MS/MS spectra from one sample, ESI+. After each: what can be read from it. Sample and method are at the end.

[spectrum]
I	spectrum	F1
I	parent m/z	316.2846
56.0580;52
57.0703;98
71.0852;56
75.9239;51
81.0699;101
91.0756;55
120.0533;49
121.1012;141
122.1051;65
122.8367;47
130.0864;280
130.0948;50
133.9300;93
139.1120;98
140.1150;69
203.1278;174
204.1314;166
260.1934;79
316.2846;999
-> Ion formula C18H38NO3+; adduct and structure open. This scan alone may not settle the call. Retention time: 6.0 min.

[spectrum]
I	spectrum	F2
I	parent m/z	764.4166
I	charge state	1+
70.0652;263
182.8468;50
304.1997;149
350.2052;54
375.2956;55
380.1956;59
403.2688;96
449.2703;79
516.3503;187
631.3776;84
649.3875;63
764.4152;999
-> Ion C34H59N7NaO11+, likely [M+Na]+ of C34H59N7O11; structure open. (p = 0.77). Retention time: 4.4 min.
Peaks: 764.4152 C34H59N7NaO11+ (precursor) | 304.1997 C15H27N3NaO2+ | 70.0652 C4H8N+

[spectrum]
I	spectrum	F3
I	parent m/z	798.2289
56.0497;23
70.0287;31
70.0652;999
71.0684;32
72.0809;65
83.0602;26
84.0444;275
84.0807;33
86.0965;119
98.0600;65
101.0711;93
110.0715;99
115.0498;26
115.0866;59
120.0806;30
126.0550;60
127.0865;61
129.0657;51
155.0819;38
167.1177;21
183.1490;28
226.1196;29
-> Fragments with one fitting formula: 129.0657 C5H9N2O2+, 127.0865 C6H11N2O+, 126.0550 C6H8NO2+, 115.0866 C5H11N2O+, 110.0715 C5H8N3+, 101.0711 C4H9N2O+, 98.0600 C5H8NO+, 86.0965 C5H12N+, 84.0444 C4H6NO+, 72.0809 C4H10N+, 70.0652 C4H8N+. Often a marker: 84.0444 (glutamate or glutamine fragment), 70.0652 (proline immonium); isomers are possible. Formula: undetermined. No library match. Retention time: 4.0 min.

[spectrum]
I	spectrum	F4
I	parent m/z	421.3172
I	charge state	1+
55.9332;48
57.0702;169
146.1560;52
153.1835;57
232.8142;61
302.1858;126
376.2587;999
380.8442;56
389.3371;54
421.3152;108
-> Losses from the precursor: C2H7N to 376.2587. Fragments with one fitting formula: 57.0702 C4H9+. Ranked ion formulas (unconfirmed): C23H41N4O3+ (score 0.13, explains 45%). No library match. Retention time: 6.4 min.

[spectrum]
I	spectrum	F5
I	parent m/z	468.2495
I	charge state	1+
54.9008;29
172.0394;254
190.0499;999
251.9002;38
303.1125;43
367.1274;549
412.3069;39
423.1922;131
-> Ion formula probably C26H34N3O5+. (p = 0.77). Retention time: 6.1 min.
Peaks: 423.1922 C24H27N2O5+ (C2H7N lost) | 190.0499 C10H8NO3+ | 172.0394 C10H6NO2+

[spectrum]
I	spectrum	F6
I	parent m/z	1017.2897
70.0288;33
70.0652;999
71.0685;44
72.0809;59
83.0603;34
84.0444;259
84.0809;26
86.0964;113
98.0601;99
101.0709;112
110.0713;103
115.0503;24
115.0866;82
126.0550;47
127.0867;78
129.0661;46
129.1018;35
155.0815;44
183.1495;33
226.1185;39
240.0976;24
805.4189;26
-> Fragments with one fitting formula: 127.0867 C6H11N2O+, 115.0866 C5H11N2O+, 110.0713 C5H8N3+, 101.0709 C4H9N2O+, 98.0601 C5H8NO+, 86.0964 C5H12N+, 84.0444 C4H6NO+, 72.0809 C4H10N+, 70.0652 C4H8N+. Often a marker: 84.0444 (glutamate or glutamine fragment), 70.0652 (proline immonium); isomers are possible. Formula: undetermined. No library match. Retention time: 4.0 min.

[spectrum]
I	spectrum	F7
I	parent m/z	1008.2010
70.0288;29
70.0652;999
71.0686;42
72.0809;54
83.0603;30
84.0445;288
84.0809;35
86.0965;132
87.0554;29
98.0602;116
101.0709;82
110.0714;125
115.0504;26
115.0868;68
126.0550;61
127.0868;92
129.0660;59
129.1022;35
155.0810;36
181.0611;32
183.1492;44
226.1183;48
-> Fragments with one fitting formula: 129.0660 C5H9N2O2+, 127.0868 C6H11N2O+, 126.0550 C6H8NO2+, 115.0868 C5H11N2O+, 110.0714 C5H8N3+, 101.0709 C4H9N2O+, 98.0602 C5H8NO+, 86.0965 C5H12N+, 84.0445 C4H6NO+, 72.0809 C4H10N+, 70.0652 C4H8N+. Often a marker: 84.0445 (glutamate or glutamine fragment), 70.0652 (proline immonium); isomers are possible. Formula: undetermined. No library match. Retention time: 4.0 min.

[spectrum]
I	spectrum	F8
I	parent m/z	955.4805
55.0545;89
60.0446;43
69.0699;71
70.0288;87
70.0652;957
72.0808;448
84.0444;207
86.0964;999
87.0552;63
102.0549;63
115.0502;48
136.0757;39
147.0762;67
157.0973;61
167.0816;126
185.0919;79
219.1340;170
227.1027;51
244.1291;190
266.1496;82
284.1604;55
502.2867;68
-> Fragments with one fitting formula: 167.0816 C8H11N2O2+, 157.0973 C7H13N2O2+, 147.0762 C5H11N2O3+, 102.0549 C4H8NO2+, 87.0552 C3H7N2O+, 86.0964 C5H12N+, 84.0444 C4H6NO+, 72.0808 C4H10N+, 70.0652 C4H8N+, 70.0288 C3H4NO+, 69.0699 C5H9+, 55.0545 C4H7+. Often a marker: 86.0964 (leucine or isoleucine immonium), 84.0444 (glutamate or glutamine fragment), 70.0652 (proline immonium); isomers are possible. Formula: undetermined. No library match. Retention time: 4.1 min.

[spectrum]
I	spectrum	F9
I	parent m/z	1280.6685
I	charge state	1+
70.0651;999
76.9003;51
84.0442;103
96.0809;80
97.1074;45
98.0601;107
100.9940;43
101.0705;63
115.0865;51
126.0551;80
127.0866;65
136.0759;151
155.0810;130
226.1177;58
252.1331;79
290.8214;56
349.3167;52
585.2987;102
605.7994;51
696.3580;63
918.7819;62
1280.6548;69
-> Fragments with one fitting formula: 136.0759 C8H10NO+, 127.0866 C6H11N2O+, 126.0551 C6H8NO2+, 115.0865 C5H11N2O+, 101.0705 C4H9N2O+, 98.0601 C5H8NO+, 96.0809 C6H10N+, 84.0442 C4H6NO+, 70.0651 C4H8N+. Often a marker: 136.0759 (tyrosine immonium), 70.0651 (proline immonium); isomers are possible. Formula: undetermined. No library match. Retention time: 4.6 min.

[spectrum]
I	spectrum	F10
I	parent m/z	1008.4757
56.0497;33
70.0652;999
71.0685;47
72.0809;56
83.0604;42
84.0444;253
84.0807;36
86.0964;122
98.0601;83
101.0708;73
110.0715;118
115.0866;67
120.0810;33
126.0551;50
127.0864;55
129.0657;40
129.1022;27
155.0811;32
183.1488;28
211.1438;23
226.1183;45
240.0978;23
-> Fragments with one fitting formula: 127.0864 C6H11N2O+, 126.0551 C6H8NO2+, 115.0866 C5H11N2O+, 110.0715 C5H8N3+, 101.0708 C4H9N2O+, 98.0601 C5H8NO+, 86.0964 C5H12N+, 84.0444 C4H6NO+, 72.0809 C4H10N+, 70.0652 C4H8N+. Often a marker: 84.0444 (glutamate or glutamine fragment), 70.0652 (proline immonium); isomers are possible. Formula: undetermined. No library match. Retention time: 4.0 min.

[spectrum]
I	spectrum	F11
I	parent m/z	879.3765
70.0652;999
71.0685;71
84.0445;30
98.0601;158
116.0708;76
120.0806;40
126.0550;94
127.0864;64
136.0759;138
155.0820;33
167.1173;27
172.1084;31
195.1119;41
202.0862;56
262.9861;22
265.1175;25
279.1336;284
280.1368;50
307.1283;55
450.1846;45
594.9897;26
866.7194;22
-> Fragments with one fitting formula: 136.0759 C8H10NO+, 127.0864 C6H11N2O+, 126.0550 C6H8NO2+, 116.0708 C5H10NO2+, 98.0601 C5H8NO+, 70.0652 C4H8N+. Often a marker: 70.0652 (proline immonium); isomers are possible. Formula: undetermined. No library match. Retention time: 4.4 min.

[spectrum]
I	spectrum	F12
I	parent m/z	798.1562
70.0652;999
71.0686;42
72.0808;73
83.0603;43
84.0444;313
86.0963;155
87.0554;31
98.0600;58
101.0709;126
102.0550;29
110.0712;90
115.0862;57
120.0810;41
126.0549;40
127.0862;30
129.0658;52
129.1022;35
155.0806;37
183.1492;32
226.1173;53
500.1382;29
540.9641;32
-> Fragments with one fitting formula: 129.0658 C5H9N2O2+, 115.0862 C5H11N2O+, 110.0712 C5H8N3+, 101.0709 C4H9N2O+, 98.0600 C5H8NO+, 86.0963 C5H12N+, 84.0444 C4H6NO+, 72.0808 C4H10N+, 70.0652 C4H8N+. Often a marker: 86.0963 (leucine or isoleucine immonium), 84.0444 (glutamate or glutamine fragment), 70.0652 (proline immonium); isomers are possible. Formula: undetermined. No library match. Retention time: 4.0 min.

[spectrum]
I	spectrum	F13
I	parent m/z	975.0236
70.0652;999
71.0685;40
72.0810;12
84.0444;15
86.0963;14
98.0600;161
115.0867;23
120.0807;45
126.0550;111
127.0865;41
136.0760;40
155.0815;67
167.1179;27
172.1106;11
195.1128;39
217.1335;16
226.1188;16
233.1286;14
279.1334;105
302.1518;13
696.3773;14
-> Fragments with one fitting formula: 155.0815 C7H11N2O2+, 126.0550 C6H8NO2+, 98.0600 C5H8NO+, 70.0652 C4H8N+. Often a marker: 70.0652 (proline immonium); isomers are possible. Formula: undetermined. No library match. Retention time: 4.8 min.

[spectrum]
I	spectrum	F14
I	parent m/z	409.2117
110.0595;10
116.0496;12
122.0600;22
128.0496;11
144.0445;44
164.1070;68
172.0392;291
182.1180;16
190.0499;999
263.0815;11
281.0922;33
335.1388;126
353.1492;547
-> Losses from the precursor: C4H8 to 353.1492. Fragments with one fitting formula: 164.1070 C10H14NO+. Ranked ion formulas (unconfirmed): C24H29N2O4+ (score 0.37, explains 100%). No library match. Retention time: 6.2 min.

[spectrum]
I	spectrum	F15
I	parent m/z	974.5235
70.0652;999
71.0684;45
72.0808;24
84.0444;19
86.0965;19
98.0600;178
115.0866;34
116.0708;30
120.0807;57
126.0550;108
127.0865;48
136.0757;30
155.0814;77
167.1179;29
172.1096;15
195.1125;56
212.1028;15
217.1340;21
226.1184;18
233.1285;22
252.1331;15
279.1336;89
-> Tentatively Ovemotide, CC(C)CC(NC(=O)C(N)Cc1ccc(O)cc1)C(=O)NC(CCC(=O)O)C(=O)N1CCCC1C(=O)NCC(=O)N1CCCC1C(=O)NC(C(=O)NC(C(=O)NC(C(=O)O)C(C)C)C(C)O)C(C)C or a related isomer (C46H71N9O14, [M+H]+). (p = 0.56). Retention time: 4.8 min.
Ranked candidates for C46H71N9O14 [M+H]+: Ovemotide, CC(C)CC(NC(=O)C(N)Cc1ccc(O)cc1)C(=O)NC(CCC(=O)O)C(=O)N1CCCC1C(=O)NCC(=O)N1CCCC1C(=O)NC(C(=O)NC(C(=O)NC(C(=O)O)C(C)C)C(C)O)C(C)C, p=56% | not listed, p=44%
Peaks: 279.1336 C14H19N2O4+ | 195.1125 C10H15N2O2+ | 155.0814 C7H11N2O2+ | 127.0865 C6H11N2O+ | 126.0550 C6H8NO2+ | 120.0807 C8H10N+ | 98.0600 C5H8NO+ | 70.0652 C4H8N+

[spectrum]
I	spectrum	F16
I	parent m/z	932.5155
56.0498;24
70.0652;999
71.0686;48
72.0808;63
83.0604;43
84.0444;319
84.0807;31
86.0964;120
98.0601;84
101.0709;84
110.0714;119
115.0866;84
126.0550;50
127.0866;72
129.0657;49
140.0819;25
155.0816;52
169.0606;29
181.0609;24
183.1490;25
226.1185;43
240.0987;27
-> Fragments with one fitting formula: 155.0816 C7H11N2O2+, 127.0866 C6H11N2O+, 126.0550 C6H8NO2+, 115.0866 C5H11N2O+, 110.0714 C5H8N3+, 101.0709 C4H9N2O+, 98.0601 C5H8NO+, 86.0964 C5H12N+, 84.0444 C4H6NO+, 72.0808 C4H10N+, 70.0652 C4H8N+. Often a marker: 84.0444 (glutamate or glutamine fragment), 70.0652 (proline immonium); isomers are possible. Formula: undetermined. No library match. Retention time: 4.0 min.

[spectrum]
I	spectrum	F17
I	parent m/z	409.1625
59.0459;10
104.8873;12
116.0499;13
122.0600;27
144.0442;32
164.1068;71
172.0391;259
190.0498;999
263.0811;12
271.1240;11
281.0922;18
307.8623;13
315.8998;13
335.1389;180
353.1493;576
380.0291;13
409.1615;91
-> Ion formula C22H26NaO6+; adduct and structure open. This ion alone may not settle the call. Much of the strong signal is not assigned to this ion. Retention time: 6.2 min.

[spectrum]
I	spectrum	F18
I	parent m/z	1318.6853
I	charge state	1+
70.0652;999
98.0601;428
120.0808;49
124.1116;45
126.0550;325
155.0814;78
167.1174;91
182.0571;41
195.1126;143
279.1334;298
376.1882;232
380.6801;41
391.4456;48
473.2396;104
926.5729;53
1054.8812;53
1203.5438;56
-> Fragments with one fitting formula: 155.0814 C7H11N2O2+, 126.0550 C6H8NO2+, 98.0601 C5H8NO+, 70.0652 C4H8N+. Often a marker: 70.0652 (proline immonium); isomers are possible. Formula: undetermined. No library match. Retention time: 4.4 min.

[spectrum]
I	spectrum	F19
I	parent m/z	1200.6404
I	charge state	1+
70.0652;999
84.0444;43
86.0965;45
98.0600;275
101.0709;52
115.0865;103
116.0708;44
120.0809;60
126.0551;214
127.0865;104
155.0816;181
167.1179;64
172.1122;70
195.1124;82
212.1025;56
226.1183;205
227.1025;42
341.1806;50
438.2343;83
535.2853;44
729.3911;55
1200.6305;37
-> Ion formula probably C59H86N13O14+. (p = 0.53). Retention time: 4.4 min.
Peaks: 1200.6305 C59H86N13O14+ (precursor) | 227.1025 C10H15N2O4+ | 226.1183 C10H16N3O3+ | 212.1025 C9H14N3O3+ | 195.1124 C10H15N2O2+ | 172.1122 C12H14N+ | 167.1179 C9H15N2O+ | 155.0816 C7H11N2O2+ | 127.0865 C6H11N2O+ | 126.0551 C6H8NO2+ | 120.0809 C8H10N+ | 116.0708 C5H10NO2+ | 115.0865 C5H11N2O+ | 101.0709 C4H9N2O+ | 98.0600 C5H8NO+ | 86.0965 C5H12N+ | 84.0444 C4H6NO+ | 70.0652 C4H8N+

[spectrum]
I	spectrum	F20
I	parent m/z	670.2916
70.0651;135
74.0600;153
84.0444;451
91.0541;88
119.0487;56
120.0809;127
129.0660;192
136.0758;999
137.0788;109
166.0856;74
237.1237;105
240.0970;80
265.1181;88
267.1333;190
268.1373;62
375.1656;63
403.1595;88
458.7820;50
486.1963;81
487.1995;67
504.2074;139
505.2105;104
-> Ion C32H41N6O10+, likely [M+H]+ of C32H40N6O10; structure open. The selected precursor is its M+1 isotope peak. (p = 0.85). Retention time: 4.2 min.

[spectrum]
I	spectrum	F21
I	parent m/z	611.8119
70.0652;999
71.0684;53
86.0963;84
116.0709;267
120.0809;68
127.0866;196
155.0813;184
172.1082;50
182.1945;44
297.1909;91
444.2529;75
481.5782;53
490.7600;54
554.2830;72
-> Fragments with one fitting formula: 172.1082 C7H14N3O2+, 155.0813 C7H11N2O2+, 127.0866 C6H11N2O+, 120.0809 C8H10N+, 116.0709 C5H10NO2+, 86.0963 C5H12N+, 70.0652 C4H8N+. Often a marker: 70.0652 (proline immonium); isomers are possible. Formula: undetermined. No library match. Retention time: 4.4 min.

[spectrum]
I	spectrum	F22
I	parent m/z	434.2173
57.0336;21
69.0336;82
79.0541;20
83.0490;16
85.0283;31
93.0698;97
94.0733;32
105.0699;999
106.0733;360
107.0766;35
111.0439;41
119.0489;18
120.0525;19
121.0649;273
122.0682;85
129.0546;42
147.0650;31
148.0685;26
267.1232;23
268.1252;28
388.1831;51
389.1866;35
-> Fragments with one fitting formula: 121.0649 C8H9O+, 105.0699 C8H9+, 93.0698 C7H9+, 69.0336 C4H5O+. Formula: undetermined. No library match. Retention time: 6.2 min.

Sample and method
Organism: Homo sapiens
Acquired on: Q Exactive
Clinical group: cystic fibrosis
Treatment: after Trikafta
Project: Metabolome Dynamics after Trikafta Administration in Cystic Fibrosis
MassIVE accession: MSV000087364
